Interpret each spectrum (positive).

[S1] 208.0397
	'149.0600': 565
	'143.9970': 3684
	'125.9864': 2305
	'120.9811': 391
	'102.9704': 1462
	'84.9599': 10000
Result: Probably not a sample metabolite as such: calcium adduct ion, CaC7H10N3O2+. Retention 242 s.

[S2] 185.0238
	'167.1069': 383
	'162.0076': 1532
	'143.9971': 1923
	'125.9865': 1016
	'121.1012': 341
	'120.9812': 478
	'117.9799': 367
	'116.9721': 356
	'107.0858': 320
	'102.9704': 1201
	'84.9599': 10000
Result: Probably not a sample metabolite as such: calcium adduct ion, CaC5H9N2O3+. Retention 250 s.

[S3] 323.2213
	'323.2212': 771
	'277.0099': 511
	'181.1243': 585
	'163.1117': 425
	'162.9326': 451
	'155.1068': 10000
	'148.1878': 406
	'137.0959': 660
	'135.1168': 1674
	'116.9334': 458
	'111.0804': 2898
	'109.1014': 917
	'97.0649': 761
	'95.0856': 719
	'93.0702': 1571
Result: Best ion formula, uncertain: C19H31O4+. The call may need more than this one scan. Retention 260 s.
Peaks:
- m/z 93.0702 C7H9+
- m/z 95.0856 C7H11+
- m/z 97.0649 C6H9O+
- m/z 109.1014 C8H13+
- m/z 111.0804 C7H11O+
- m/z 135.1168 C10H15+
- m/z 137.0959 C9H13O+
- m/z 155.1068 C9H15O2+
- m/z 163.1117 C11H15O+
- m/z 323.2212 C19H31O4+ (precursor)

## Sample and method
Mass spectrometer: Q-Exactive
Run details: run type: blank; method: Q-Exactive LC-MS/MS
Title: DOM Scripps Pier - 02162016
